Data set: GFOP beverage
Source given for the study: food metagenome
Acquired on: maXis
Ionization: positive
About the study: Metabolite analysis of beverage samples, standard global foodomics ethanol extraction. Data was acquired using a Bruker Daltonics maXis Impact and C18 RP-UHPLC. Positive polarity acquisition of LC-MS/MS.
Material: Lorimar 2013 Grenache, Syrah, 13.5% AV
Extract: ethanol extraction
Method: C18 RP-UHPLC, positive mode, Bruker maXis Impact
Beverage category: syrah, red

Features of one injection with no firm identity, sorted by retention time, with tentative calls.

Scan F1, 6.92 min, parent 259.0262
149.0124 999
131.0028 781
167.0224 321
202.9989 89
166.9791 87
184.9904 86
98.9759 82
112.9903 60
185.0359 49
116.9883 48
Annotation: Likely metal adduct ion.

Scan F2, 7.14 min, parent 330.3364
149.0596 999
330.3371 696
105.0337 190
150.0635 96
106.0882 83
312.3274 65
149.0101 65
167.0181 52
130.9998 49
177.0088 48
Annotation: Ion formula probably C20H44NO2+.

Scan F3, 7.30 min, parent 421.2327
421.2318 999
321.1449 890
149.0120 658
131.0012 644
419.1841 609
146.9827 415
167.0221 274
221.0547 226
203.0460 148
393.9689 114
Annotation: Likely Tri(butoxyethyl)phosphate, CCCCOCCOP(=O)(OCCOCCCC)OCCOCCCC (C18H39O7P, [M+Na]+). Class: Organic phosphoric acids and derivatives.
Annotated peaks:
421.2318: C18H39NaO7P+ (precursor)
321.1449: C12H27NaO6P+
221.0547: C6H15NaO5P+
146.9827: C2H5NaO4P+
Structure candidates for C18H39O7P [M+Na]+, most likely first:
Tri(butoxyethyl)phosphate, CCCCOCCOP(=O)(OCCOCCCC)OCCOCCCC 0.89
none of these 0.11

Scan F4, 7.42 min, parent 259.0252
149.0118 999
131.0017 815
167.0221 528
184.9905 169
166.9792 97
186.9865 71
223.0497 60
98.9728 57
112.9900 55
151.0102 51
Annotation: Likely metal adduct ion.

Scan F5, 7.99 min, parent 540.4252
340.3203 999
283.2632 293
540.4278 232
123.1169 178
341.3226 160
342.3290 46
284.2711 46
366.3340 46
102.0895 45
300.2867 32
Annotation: Ion C31H58NO6+, likely [M+H]+ of C31H57NO6; structure open. Class: Fatty Acyls.
Annotated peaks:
540.4278: C31H58NO6+ (precursor)
366.3340: C23H44NO2+
340.3203: C21H42NO2+
283.2632: C18H35O2+
123.1169: C9H15+
Structure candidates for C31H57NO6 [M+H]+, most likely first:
CCCCCCCCCCCCCCCC(=O)OCCN1C(C)(C)CC(OC(=O)CCC(=O)O)CC1(C)C (in silico) 0.23
none of these 0.77

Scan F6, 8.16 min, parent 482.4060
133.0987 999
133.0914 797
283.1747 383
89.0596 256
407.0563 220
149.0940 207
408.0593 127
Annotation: The ion is C25H56NO7+. This scan alone may not settle the call. Some main peaks are unassigned, so the spectrum may be mixed.

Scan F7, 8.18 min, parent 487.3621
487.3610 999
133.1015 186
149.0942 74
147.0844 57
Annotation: Ion C25H52NaO7+, likely [M+Na]+ of C25H52O7; structure open. Another ion of the same compound would help confirm this.
Annotated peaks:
487.3610: C25H52NaO7+ (precursor)
133.1015: C10H13+

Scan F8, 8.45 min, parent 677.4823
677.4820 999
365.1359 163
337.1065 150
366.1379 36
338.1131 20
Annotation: Ion formula probably C34H70NaO11+. Another ion of the same compound would help confirm this.

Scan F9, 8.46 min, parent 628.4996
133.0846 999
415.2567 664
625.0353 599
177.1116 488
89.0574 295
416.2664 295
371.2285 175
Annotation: Ion formula probably C32H70NO10+. This scan alone may not settle the call.

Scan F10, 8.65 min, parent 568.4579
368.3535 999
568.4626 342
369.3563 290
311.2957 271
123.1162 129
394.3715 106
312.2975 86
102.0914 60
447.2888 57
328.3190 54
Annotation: Ion C33H62NO6+, likely [M+H]+ of C33H61NO6; structure open.
Annotated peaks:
568.4626: C33H62NO6+ (precursor)
368.3535: C23H46NO2+
328.3190: C20H42NO2+
311.2957: C20H39O2+
123.1162: C9H15+
102.0914: C5H12NO+
Structure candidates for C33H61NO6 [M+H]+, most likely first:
CCCCCCCCCCCCCCCCCC(=O)OCCN1C(C)(C)CC(OC(=O)CCC(=O)O)CC1(C)C (in silico) 0.21
none of these 0.79

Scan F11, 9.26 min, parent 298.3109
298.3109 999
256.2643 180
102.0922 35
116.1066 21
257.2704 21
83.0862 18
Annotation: Tentatively N-ethylheptadecanamide, CCCCCCCCCCCCCCCCC(=O)NCC or a related isomer (C19H39NO, [M+H]+). Class: Fatty Acyls.
Annotated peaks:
298.3109: C19H40NO+ (precursor)
256.2643: C16H34NO+
116.1066: C6H14NO+
102.0922: C5H12NO+
83.0862: C6H11+

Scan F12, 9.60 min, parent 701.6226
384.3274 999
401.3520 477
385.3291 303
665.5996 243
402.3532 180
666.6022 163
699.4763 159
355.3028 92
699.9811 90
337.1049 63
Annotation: Ion formula probably C44H81N2O4+. Class: Fatty Acyls.
Annotated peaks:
666.6022: C44H78N2O2+•
665.5996: C44H77N2O2+
401.3520: C26H45N2O+
384.3274: C26H42NO+
Structure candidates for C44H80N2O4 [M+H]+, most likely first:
CCCCCCC(O)CCCCCCCCCCC(=O)NCc1cccc(CNC(=O)CCCCCCCCCCC(O)CCCCCC)c1 0.28
CCCCCCC(O)CCCCCCCCCCC(=O)NCc1ccc(CNC(=O)CCCCCCCCCCC(O)CCCCCC)cc1 0.17
CCCCCCCC(O)CCCCCCCCCC(=O)NCc1cccc(CNC(=O)CCCCCCCCCC(O)CCCCCCC)c1 0.03
none of these 0.52

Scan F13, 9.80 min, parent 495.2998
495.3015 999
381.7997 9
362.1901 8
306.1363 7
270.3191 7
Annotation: The ion is C29H45NaO3P+. Another ion of the same compound would help confirm this.

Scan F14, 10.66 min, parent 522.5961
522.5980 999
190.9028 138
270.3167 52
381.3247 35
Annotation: Ion formula probably C36H76N+.

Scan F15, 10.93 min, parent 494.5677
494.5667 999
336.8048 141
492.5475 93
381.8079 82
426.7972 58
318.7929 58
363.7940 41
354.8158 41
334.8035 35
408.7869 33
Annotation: Likely inorganic or metal-containing ion.

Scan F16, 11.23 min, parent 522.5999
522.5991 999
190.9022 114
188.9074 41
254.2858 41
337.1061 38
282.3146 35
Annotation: Ion formula probably C36H76N+. This scan alone may not settle the call.

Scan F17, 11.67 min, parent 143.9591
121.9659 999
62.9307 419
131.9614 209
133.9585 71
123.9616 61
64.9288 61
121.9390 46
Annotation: Likely inorganic or metal-containing ion.

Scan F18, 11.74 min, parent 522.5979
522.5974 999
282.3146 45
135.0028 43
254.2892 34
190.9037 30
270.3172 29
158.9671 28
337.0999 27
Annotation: The ion is C36H76N+.

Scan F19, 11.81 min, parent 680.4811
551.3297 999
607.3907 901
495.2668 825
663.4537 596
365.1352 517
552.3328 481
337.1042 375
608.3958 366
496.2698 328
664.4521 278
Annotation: Ion formula probably C42H67NO4P+. Class: Organic phosphoric acids and derivatives.
Annotated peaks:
664.4521: C41H63NO4P+
663.4537: C42H64O4P+
607.3907: C38H56O4P+
551.3297: C34H48O4P+
495.2668: C30H40O4P+

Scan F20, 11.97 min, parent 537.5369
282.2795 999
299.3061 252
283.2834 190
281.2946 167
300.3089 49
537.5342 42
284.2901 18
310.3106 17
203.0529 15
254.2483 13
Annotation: Tentatively N-[2-(hexadecanoylamino)ethyl]hexadecanamide, CCCCCCCCCCCCCCCC(=O)NCCNC(=O)CCCCCCCCCCCCCCC or a related isomer (C34H68N2O2, [M+H]+). Class: Fatty Acyls.
Annotated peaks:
537.5342: C34H69N2O2+ (precursor)
299.3061: C18H39N2O+
282.2795: C18H36NO+
281.2946: C18H37N2+
Structure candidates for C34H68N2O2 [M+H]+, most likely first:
N-[2-(hexadecanoylamino)ethyl]hexadecanamide, CCCCCCCCCCCCCCCC(=O)NCCNC(=O)CCCCCCCCCCCCCCC 0.68
none of these 0.32

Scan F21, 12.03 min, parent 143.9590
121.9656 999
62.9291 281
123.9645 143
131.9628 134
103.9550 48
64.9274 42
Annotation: Likely inorganic or metal-containing ion.

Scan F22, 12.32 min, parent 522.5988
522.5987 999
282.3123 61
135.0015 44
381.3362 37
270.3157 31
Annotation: Ion formula probably C36H76N+. This scan alone may not settle the call.

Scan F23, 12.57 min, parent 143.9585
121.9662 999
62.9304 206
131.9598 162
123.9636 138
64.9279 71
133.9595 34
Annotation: Likely inorganic or metal-containing ion.

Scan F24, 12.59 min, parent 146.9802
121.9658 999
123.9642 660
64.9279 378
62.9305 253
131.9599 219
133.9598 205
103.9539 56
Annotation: Likely inorganic or metal-containing ion.

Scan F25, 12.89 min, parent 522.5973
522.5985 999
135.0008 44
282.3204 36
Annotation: Ion formula probably C36H76N+. This scan alone may not settle the call.

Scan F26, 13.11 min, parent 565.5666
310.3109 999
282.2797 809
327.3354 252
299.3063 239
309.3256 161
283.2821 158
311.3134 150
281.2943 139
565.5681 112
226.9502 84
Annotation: Tentatively N-[2-(hexadecanoylamino)ethyl]octadecanamide, CCCCCCCCCCCCCCCCCC(=O)NCCNC(=O)CCCCCCCCCCCCCCC or a related isomer (C36H72N2O2, [M+H]+). Class: Fatty Acyls.
Annotated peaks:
565.5681: C36H73N2O2+ (precursor)
327.3354: C20H43N2O+
310.3109: C20H40NO+
309.3256: C20H41N2+
299.3063: C18H39N2O+
282.2797: C18H36NO+
281.2943: C18H37N2+
Structure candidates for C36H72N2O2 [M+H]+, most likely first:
N-[2-(hexadecanoylamino)ethyl]octadecanamide, CCCCCCCCCCCCCCCCCC(=O)NCCNC(=O)CCCCCCCCCCCCCCC 0.45
none of these 0.55

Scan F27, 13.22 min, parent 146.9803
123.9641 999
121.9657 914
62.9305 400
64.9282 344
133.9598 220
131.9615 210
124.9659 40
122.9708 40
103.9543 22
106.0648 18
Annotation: Likely inorganic or metal-containing ion.

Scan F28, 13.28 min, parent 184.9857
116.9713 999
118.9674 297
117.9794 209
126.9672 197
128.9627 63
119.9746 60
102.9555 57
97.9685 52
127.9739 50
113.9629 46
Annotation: Likely inorganic or metal-containing ion.

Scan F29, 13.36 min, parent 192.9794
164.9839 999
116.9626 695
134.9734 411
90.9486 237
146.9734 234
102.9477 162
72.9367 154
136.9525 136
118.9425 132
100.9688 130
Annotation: Likely inorganic or metal-containing ion.

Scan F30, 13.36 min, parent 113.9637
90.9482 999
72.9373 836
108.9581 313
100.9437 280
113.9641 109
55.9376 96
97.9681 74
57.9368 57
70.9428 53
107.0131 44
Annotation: Likely inorganic or metal-containing ion.

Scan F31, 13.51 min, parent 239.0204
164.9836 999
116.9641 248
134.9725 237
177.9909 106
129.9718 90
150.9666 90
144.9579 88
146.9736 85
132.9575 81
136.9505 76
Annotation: Likely inorganic or metal-containing ion.

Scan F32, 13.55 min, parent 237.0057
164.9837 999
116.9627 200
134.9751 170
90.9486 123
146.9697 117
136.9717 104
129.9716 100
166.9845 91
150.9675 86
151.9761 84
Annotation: Likely inorganic or metal-containing ion.
